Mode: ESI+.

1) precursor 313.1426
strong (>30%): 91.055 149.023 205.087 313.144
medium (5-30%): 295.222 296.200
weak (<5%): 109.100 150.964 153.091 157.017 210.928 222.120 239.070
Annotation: Likely Benzyl butyl phthalate, CCCCOC(=O)c1ccccc1C(=O)OCc1ccccc1 or a close isomer (C19H20O4, [M+H]+). Likely class: Benzene and substituted derivatives. (p = 0.79). Observed at 575 s.
Possible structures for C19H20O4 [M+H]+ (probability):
- Benzyl butyl phthalate, CCCCOC(=O)c1ccccc1C(=O)OCc1ccccc1: 0.44
- not listed: 0.56

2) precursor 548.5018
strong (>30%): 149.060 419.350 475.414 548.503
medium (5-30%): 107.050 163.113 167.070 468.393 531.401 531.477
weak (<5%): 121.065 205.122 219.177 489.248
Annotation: Likely Irganox 1076, CCCCCCCCCCCCCCCCCCOC(=O)CCc1cc(C(C)(C)C)c(O)c(C(C)(C)C)c1 or a close isomer (C35H62O3, [M+NH4]+). Likely class: Fatty Acyls. (p = 0.86). Observed at 589 s.
Possible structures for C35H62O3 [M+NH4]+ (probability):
- Irganox 1076, CCCCCCCCCCCCCCCCCCOC(=O)CCc1cc(C(C)(C)C)c(O)c(C(C)(C)C)c1: 0.38
- octadecyl 3-(2,3-ditert-butyl-4-hydroxyphenyl)propanoate, CCCCCCCCCCCCCCCCCCOC(=O)CCc1ccc(O)c(C(C)(C)C)c1C(C)(C)C: 0.03
- not listed: 0.59

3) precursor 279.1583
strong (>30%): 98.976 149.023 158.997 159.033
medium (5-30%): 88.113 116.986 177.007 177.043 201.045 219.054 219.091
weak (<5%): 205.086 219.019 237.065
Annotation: Probably not a sample metabolite as such: calcium adduct ion, CaC10H27N2O4+. (p = 0.73). Observed at 599 s.

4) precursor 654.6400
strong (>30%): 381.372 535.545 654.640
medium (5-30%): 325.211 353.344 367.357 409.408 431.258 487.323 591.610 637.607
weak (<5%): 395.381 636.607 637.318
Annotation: Likely formula C41H80O4 ([M+NH4]+, ion C41H84NO4+). (p = 0.74). Observed at 603 s.

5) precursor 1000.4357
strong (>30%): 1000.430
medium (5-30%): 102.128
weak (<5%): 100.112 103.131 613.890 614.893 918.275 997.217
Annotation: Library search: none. No formula scored well. Low-mass fragments fit 102.128 C6H16N+, 100.112 C6H14N+. Observed at 628 s.

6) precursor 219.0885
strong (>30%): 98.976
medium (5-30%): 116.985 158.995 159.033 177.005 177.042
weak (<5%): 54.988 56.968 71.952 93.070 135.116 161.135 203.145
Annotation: Reads as metal adduct ion. (p = 0.71). Observed at 643 s.

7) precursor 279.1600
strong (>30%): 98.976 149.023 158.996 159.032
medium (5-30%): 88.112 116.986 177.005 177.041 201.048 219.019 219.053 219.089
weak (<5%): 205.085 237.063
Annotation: Probably not a sample metabolite as such: calcium adduct ion, CaC10H27N2O4+. (p = 0.73). Observed at 643 s.

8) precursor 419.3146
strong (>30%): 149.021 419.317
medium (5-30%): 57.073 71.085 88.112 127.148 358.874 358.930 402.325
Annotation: Likely formula C26H42O4 ([M+H]+, ion C26H43O4+). Observed at 644 s.

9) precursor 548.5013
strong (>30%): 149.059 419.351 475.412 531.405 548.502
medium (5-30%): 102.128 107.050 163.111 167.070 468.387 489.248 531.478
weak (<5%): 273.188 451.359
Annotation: Likely Irganox 1076, CCCCCCCCCCCCCCCCCCOC(=O)CCc1cc(C(C)(C)C)c(O)c(C(C)(C)C)c1 or a close isomer (C35H62O3, [M+NH4]+). Likely class: Fatty Acyls. (p = 0.85). Observed at 651 s.
Possible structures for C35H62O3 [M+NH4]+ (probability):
- Irganox 1076, CCCCCCCCCCCCCCCCCCOC(=O)CCc1cc(C(C)(C)C)c(O)c(C(C)(C)C)c1: 0.38
- octadecyl 3-(2,3-ditert-butyl-4-hydroxyphenyl)propanoate, CCCCCCCCCCCCCCCCCCOC(=O)CCc1ccc(O)c(C(C)(C)C)c1C(C)(C)C: 0.03
- not listed: 0.59

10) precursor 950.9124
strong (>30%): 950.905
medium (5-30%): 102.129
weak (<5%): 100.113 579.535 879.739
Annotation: Best ion formula, uncertain: C60H120NO6+. A better scan would help confirm this. (p = 0.80). Observed at 660 s.

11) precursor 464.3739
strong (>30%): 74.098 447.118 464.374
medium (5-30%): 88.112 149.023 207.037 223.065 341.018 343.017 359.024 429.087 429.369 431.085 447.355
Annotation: Best ion formula, uncertain: C28H50NO4+. A better scan would help confirm this. Some main peaks are unassigned, so the spectrum may be mixed. Observed at 671 s.

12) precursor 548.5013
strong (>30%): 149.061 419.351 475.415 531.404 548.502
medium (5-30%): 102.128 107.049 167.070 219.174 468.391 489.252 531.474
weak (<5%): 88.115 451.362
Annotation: [M+NH4]+ of C35H62O3; a weak lead is Irganox 1076, CCCCCCCCCCCCCCCCCCOC(=O)CCc1cc(C(C)(C)C)c(O)c(C(C)(C)C)c1 or something close to it. A better scan would help confirm this. (p = 0.52). Observed at 672 s.
Possible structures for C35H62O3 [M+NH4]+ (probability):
- Irganox 1076, CCCCCCCCCCCCCCCCCCOC(=O)CCc1cc(C(C)(C)C)c(O)c(C(C)(C)C)c1: 0.44
- not listed: 0.56

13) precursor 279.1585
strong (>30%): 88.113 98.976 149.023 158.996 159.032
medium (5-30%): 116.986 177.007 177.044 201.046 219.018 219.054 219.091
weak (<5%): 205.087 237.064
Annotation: Probably not a sample metabolite as such: calcium adduct ion, CaC10H27N2O4+. (p = 0.73). Observed at 682 s.

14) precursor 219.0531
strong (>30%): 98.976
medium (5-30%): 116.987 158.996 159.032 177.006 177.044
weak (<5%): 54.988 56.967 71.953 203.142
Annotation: Reads as metal adduct ion. (p = 0.60). Observed at 687 s.

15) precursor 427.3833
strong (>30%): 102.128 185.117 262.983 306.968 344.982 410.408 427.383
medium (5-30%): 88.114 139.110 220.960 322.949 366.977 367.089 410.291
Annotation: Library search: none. No formula scored well. Low-mass fragments fit 102.128 C6H16N+. Observed at 688 s.

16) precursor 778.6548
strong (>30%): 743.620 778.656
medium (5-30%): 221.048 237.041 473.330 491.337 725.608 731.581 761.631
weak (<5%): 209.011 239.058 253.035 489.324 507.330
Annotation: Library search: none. No formula scored well. Precursor loses NH3 to 761.631, H2O + NH3 to 743.620. Observed at 691 s.

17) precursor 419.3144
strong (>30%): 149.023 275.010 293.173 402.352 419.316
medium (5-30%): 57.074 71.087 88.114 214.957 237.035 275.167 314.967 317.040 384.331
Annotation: Likely formula C26H42O4 ([M+H]+, ion C26H43O4+). Observed at 692 s.

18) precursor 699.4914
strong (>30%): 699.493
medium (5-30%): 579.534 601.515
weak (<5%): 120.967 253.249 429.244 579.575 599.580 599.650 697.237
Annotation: Likely formula C37H73O8P ([M+Na]+, ion C37H73NaO8P+). Likely class: Glycerophospholipids. (p = 0.80). Observed at 694 s.

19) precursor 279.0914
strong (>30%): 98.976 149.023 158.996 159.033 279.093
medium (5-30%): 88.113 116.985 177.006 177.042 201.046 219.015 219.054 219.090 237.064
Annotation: Reads as metal adduct ion. (p = 0.56). Observed at 696 s.

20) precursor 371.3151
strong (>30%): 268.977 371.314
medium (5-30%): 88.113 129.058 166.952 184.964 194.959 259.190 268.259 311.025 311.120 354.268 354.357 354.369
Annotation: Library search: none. No formula scored well. Low-mass fragments fit 88.113 C5H14N+. Observed at 696 s.

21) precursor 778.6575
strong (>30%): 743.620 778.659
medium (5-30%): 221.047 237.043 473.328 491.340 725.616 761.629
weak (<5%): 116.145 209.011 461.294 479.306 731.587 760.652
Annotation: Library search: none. No formula scored well. Precursor loses NH3 to 761.629, H2O + NH3 to 743.620. Observed at 722 s.

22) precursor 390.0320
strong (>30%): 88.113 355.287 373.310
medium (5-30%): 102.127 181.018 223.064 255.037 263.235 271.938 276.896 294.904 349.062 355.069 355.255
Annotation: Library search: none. No formula scored well. Low-mass fragments fit 102.127 C6H16N+, 88.113 C5H14N+. Observed at 786 s.

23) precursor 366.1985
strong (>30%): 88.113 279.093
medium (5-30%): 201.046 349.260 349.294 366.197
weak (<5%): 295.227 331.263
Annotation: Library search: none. Ranked ion formulas (unconfirmed): C24H29ClN+ 0.32. Low-mass fragments fit 88.113 C5H14N+. Observed at 814 s.

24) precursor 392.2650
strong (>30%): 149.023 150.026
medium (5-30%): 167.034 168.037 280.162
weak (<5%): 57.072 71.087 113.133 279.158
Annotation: Best ion formula, uncertain: C19H38NO7+. This spectrum alone may not be enough to confirm it. (p = 0.71). Observed at 824 s.

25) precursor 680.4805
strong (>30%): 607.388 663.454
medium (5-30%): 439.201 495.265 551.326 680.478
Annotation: Tentatively Tris(2,4-di-tert-butylphenyl)phosphate, CC(C)(C)c1ccc(OP(=O)(Oc2ccc(C(C)(C)C)cc2C(C)(C)C)Oc2ccc(C(C)(C)C)cc2C(C)(C)C)c(C(C)(C)C)c1 (C42H63O4P, [M+NH4]+). Likely class: Organic phosphoric acids and derivatives. (p = 0.52). Observed at 835 s.
Possible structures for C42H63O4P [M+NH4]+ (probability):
- Tris(2,4-di-tert-butylphenyl)phosphate, CC(C)(C)c1ccc(OP(=O)(Oc2ccc(C(C)(C)C)cc2C(C)(C)C)Oc2ccc(C(C)(C)C)cc2C(C)(C)C)c(C(C)(C)C)c1: 0.52
- not listed: 0.48

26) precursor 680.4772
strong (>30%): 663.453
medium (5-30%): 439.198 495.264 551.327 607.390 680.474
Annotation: Likely Tris(2,4-di-tert-butylphenyl)phosphate, CC(C)(C)c1ccc(OP(=O)(Oc2ccc(C(C)(C)C)cc2C(C)(C)C)Oc2ccc(C(C)(C)C)cc2C(C)(C)C)c(C(C)(C)C)c1 or a close isomer (C42H63O4P, [M+NH4]+). (p = 0.78). Observed at 947 s.
Possible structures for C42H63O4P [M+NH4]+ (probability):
- Tris(2,4-di-tert-butylphenyl)phosphate, CC(C)(C)c1ccc(OP(=O)(Oc2ccc(C(C)(C)C)cc2C(C)(C)C)Oc2ccc(C(C)(C)C)cc2C(C)(C)C)c(C(C)(C)C)c1: 0.36
- tris(3,5-ditert-butylphenyl) phosphate, CC(C)(C)c1cc(OP(=O)(Oc2cc(C(C)(C)C)cc(C(C)(C)C)c2)Oc2cc(C(C)(C)C)cc(C(C)(C)C)c2)cc(C(C)(C)C)c1: 0.04
- not listed: 0.60

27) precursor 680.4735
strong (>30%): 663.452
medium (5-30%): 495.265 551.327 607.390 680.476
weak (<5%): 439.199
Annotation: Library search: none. Ranked ion formulas (unconfirmed): C35H70NO9S+ 0.17. Observed at 989 s.

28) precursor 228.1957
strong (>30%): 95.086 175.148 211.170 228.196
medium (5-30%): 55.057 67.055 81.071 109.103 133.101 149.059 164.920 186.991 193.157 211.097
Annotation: Likely formula C13H25NO2 ([M+H]+, ion C13H26NO2+). Observed at 1073 s.

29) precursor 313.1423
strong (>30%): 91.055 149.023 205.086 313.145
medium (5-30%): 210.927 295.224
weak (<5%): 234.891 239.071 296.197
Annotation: Likely Benzyl butyl phthalate, CCCCOC(=O)c1ccccc1C(=O)OCc1ccccc1 or a close isomer (C19H20O4, [M+H]+). (p = 0.81). Observed at 1078 s.
Possible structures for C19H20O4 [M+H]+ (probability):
- Benzyl butyl phthalate, CCCCOC(=O)c1ccccc1C(=O)OCc1ccccc1: 0.45
- not listed: 0.55

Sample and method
Run type: standard
Material: lipid standards
Method: reversed phase LC-QTOF
Study: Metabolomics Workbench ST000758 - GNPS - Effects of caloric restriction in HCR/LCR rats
